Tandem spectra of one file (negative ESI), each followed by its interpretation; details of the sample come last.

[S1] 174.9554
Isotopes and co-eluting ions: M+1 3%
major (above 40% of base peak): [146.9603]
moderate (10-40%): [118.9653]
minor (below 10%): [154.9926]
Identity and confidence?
Likely inorganic or metal-containing ion. (p = 0.80). Observed at 9.0 min. Collision energy 30.

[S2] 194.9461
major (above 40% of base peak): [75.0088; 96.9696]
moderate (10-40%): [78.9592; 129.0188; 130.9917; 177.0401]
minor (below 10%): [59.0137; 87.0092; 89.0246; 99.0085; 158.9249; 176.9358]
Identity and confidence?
Neutral losses: H3PO4 to 96.9696. Reads as salt cluster ion (C2H5O6PK-). (p = 0.97) The spectrum may be mixed. Observed at 9.1 min. Collision energy 30.

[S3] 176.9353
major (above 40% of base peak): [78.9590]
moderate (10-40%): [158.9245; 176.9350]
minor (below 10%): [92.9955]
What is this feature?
Likely inorganic or metal-containing ion. (p = 0.80). Observed at 9.0 min. Collision energy 30.

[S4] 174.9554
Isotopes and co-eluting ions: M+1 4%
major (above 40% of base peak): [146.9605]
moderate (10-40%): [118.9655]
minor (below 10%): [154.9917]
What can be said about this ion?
Likely inorganic or metal-containing ion. (p = 0.65). Observed at 9.0 min. Collision energy 30.

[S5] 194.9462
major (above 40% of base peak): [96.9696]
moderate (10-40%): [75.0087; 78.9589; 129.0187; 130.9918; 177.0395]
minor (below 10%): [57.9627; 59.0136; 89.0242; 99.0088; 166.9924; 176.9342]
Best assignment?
Neutral losses: H3PO4 to 96.9696. Reads as salt cluster ion (C2H5O6PK-). (p = 0.97). Observed at 9.0 min. Collision energy 30.

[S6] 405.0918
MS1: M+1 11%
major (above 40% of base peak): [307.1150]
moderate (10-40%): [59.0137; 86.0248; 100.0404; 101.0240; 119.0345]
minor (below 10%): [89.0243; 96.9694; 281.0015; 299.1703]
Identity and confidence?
Neutral losses: H3PO4 to 307.1150. Observed at 9.0 min. Collision energy 30.

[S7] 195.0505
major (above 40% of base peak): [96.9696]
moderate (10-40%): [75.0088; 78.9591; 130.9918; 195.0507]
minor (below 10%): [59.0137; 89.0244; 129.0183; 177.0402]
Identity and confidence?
Assigned ions: 129.0183 C5H5O4-, 89.0244 C3H5O3-, 75.0088 C2H3O3-, 59.0137 C2H3O2-. [M-H]- of C6H12O7; probably Gluconic acid, O=C(O)C(O)C(O)C(O)C(O)CO or a near isomer. Some main peaks are unassigned, so the spectrum may be mixed. The spectrum may be mixed. Observed at 8.9 min. Collision energy 30.

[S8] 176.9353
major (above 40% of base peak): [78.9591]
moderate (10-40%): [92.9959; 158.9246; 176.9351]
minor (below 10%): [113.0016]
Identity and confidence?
Likely inorganic or metal-containing ion. (p = 0.80). Observed at 9.0 min. Collision energy 30.

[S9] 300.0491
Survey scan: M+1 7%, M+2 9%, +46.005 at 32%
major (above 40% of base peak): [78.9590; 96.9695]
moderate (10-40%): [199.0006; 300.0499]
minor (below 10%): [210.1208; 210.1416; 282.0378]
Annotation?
Neutral losses: C8H13NO5 to 96.9695. Assigned ions: 199.0006 C4H8O7P-, 96.9695 H2O4P-, 78.9590 O3P-. [M-H]- of C8H16NO9P; best candidate, uncertain: N-Acetyl-D-Glucosamine 6-Phosphate, CC(=O)NC1C(O)OC(COP(=O)(O)O)C(O)C1O. (p = 0.60). Observed at 9.1 min. Collision energy 30.
Candidates for C8H16NO9P [M-H]-, with the chance of each: 60% N-Acetyl-D-Glucosamine 6-Phosphate, CC(=O)NC1C(O)OC(COP(=O)(O)O)C(O)C1O; 7% CC(=O)NC(C=O)C(O)C(O)C(O)COP(=O)(O)O; 33% something else

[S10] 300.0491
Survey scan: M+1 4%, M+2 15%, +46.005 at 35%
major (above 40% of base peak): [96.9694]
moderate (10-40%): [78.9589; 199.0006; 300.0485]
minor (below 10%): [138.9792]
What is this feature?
Neutral losses: C8H13NO5 to 96.9694. Fragment formulas: 96.9694 H2O4P-, 78.9589 O3P-. [M-H]- of C8H16NO9P; best candidate, uncertain: N-Acetyl-D-Glucosamine 6-Phosphate, CC(=O)NC1C(O)OC(COP(=O)(O)O)C(O)C1O. Likely class: Organooxygen compounds. (p = 0.60). Observed at 9.2 min. Collision energy 30.
Candidates for C8H16NO9P [M-H]-, with the chance of each: 60% N-Acetyl-D-Glucosamine 6-Phosphate, CC(=O)NC1C(O)OC(COP(=O)(O)O)C(O)C1O; 7% CC(=O)NC(C=O)C(O)C(O)C(O)COP(=O)(O)O; 33% something else

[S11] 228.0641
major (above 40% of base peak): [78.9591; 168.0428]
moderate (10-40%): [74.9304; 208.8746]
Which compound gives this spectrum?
Neutral losses: C2H4O2 to 168.0428. Main product ions: 168.0428 C4H11NO4P-, 78.9591 O3P-. Tentative composition C6H15NO6P-. (p = 0.87). Observed at 9.0 min. Collision energy 30.

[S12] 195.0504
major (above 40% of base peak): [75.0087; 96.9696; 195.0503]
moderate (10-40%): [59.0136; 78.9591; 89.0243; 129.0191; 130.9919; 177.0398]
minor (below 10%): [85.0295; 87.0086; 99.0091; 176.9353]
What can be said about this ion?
Fragment formulas: 177.0398 C6H9O6-, 129.0191 C5H5O4-, 89.0243 C3H5O3-, 87.0086 C3H3O3-, 75.0087 C2H3O3-, 59.0136 C2H3O2-. [M-H]- of C6H12O7; probably Gluconic acid, O=C(O)C(O)C(O)C(O)C(O)CO or a near isomer. The spectrum may be mixed. Observed at 9.1 min. Collision energy 30.

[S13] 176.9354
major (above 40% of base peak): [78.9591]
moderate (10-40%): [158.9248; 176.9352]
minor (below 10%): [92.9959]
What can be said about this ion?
Likely inorganic or metal-containing ion. (p = 0.80). Observed at 9.1 min. Collision energy 30.

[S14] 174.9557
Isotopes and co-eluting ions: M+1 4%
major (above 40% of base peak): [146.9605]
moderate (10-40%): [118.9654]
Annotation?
Likely inorganic or metal-containing ion. A better scan would help confirm this. (p = 0.78). Observed at 9.2 min. Collision energy 30.

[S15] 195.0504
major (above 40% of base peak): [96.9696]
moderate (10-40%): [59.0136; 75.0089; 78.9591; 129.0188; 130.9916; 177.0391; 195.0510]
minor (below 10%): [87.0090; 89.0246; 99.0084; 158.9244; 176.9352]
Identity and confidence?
Assigned ions: 129.0188 C5H5O4-, 75.0089 C2H3O3-, 59.0136 C2H3O2-. [M-H]- of C6H12O7; probably Gluconic acid, O=C(O)C(O)C(O)C(O)C(O)CO or a near isomer. Some main peaks are unassigned, so the spectrum may be mixed. The spectrum may be mixed. Observed at 9.0 min. Collision energy 30.

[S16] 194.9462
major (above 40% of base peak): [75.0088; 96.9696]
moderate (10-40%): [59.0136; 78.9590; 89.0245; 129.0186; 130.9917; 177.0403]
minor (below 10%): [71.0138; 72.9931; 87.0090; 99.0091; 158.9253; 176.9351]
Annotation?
Neutral losses: H3PO4 to 96.9696. Reads as salt cluster ion (C2H5O6PK-). (p = 0.97) The spectrum may be mixed. Observed at 9.2 min. Collision energy 30.

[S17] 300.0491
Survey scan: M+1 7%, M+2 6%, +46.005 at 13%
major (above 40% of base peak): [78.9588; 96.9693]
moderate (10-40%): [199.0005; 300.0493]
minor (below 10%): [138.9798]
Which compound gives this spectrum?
Neutral losses: C8H13NO5 to 96.9693. Fragments: 199.0005 C4H8O7P-, 96.9693 H2O4P-, 78.9588 O3P-. [M-H]- of C8H16NO9P; best candidate, uncertain: N-Acetyl-D-Glucosamine 6-Phosphate, CC(=O)NC1C(O)OC(COP(=O)(O)O)C(O)C1O. (p = 0.61). Observed at 9.1 min. Collision energy 30.
Candidates for C8H16NO9P [M-H]-, with the chance of each: 61% N-Acetyl-D-Glucosamine 6-Phosphate, CC(=O)NC1C(O)OC(COP(=O)(O)O)C(O)C1O; 7% CC(=O)NC(C=O)C(O)C(O)C(O)COP(=O)(O)O; 32% something else

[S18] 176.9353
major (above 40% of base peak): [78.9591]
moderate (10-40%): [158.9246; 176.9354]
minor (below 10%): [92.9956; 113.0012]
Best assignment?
Likely inorganic or metal-containing ion. (p = 0.80). Observed at 9.2 min. Collision energy 30.

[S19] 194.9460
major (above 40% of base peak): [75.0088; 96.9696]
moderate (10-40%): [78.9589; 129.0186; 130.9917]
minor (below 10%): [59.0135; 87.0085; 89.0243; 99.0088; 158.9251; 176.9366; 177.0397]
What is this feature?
Neutral losses: H3PO4 to 96.9696. Reads as salt cluster ion (C2H5O6PK-). (p = 0.97) The spectrum may be mixed. Observed at 9.2 min. Collision energy 30.

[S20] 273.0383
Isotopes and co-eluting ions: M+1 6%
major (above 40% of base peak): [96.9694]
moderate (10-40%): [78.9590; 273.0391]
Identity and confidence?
Fragments: 96.9694 H2O4P-, 78.9590 O3P-. Likely formula C7H15O9P ([M-H]-, ion C7H14O9P-). (p = 0.75). Observed at 9.0 min. Collision energy 30.
Candidates for C7H15O9P [M-H]-, with the chance of each: 23% COCC(O)C1OC(OP(=O)(O)O)C(O)C1O; 7% O=P(O)(O)OC1CC(O)C(O)C(C(O)CO)O1; 6% Heptulose-2-Phosphate, CC1(OP(=O)(O)O)OC(CO)C(O)C(O)C1O; 64% something else

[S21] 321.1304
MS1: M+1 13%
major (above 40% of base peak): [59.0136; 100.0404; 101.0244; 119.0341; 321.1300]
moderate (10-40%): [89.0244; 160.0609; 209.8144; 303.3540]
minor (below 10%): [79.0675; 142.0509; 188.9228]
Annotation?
Ranked ion formulas (unconfirmed): C12H21N2O8- (score 0.62, explains 77%). If right, neutral C12H22N2O8, [M-H]-. Under C12H21N2O8-: main product ions: 119.0341 C4H7O4-, 101.0244 C4H5O3-, 100.0404 C4H6NO2-, 59.0136 C2H3O2-. Observed at 9.0 min. Collision energy 30.

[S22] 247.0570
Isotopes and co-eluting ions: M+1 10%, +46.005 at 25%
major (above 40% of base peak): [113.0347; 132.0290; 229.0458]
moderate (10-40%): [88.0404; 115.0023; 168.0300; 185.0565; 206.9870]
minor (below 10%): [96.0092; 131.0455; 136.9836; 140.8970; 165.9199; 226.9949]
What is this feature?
Neutral losses: H2O to 229.0458. Assigned ions: 229.0458 C8H9N2O6-, 132.0290 C4H6NO4-, 113.0347 C4H5N2O2-. [M-H]- of C8H12N2O7; probably Aspartyl-Aspartate, NC(CC(=O)O)C(=O)NC(CC(=O)O)C(=O)O or a near isomer. (p = 0.83). Observed at 9.1 min. Collision energy 30.
Candidates for C8H12N2O7 [M-H]-, with the chance of each: 83% Aspartyl-Aspartate, NC(CC(=O)O)C(=O)NC(CC(=O)O)C(=O)O; 5% 2-((S)-3-Amino-3-carboxypropanamido)succinic acid, NC(CC(=O)NC(CC(=O)O)C(=O)O)C(=O)O; 12% something else

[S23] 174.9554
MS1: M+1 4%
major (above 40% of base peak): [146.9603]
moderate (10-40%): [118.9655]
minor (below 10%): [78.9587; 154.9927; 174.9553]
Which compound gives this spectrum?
Likely inorganic or metal-containing ion. (p = 0.80). Observed at 9.1 min. Collision energy 30.

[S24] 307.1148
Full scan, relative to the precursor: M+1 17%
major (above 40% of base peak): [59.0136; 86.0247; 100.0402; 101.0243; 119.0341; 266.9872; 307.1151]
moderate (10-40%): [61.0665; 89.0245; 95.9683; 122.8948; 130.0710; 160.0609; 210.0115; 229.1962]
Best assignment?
Main product ions: 119.0341 C4H7O4-, 101.0243 C4H5O3-, 100.0402 C4H6NO2-, 59.0136 C2H3O2-. Likely formula C11H20N2O8 ([M-H]-, ion C11H19N2O8-). (p = 0.87). Observed at 9.1 min. Collision energy 30.
Candidates for C11H20N2O8 [M-H]-, with the chance of each: 25% Tn Antigen, CC(=O)NC1C(OCC(N)C(=O)O)OC(CO)C(O)C1O; 75% something else

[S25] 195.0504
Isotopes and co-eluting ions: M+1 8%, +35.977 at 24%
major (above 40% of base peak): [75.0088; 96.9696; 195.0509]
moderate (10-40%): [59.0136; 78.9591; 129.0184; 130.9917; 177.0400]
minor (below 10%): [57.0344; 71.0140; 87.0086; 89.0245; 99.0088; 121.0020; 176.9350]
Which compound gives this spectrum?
Neutral losses: H2O to 177.0400. Assigned ions: 177.0400 C6H9O6-, 129.0184 C5H5O4-, 89.0245 C3H5O3-, 87.0086 C3H3O3-, 75.0088 C2H3O3-, 59.0136 C2H3O2-. [M-H]- of C6H12O7; probably Gluconic acid, O=C(O)C(O)C(O)C(O)C(O)CO or a near isomer. Observed at 9.2 min. Collision energy 30.

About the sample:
Mass spectrometer: Thermo Q Exactive HF hybrid Orbitrap
Sample metadata: run type: pooled QC; chromatography: HILIC; XBridge BEH Amide (100 x 2.1mm,2.5um); material: HEK cells
Title: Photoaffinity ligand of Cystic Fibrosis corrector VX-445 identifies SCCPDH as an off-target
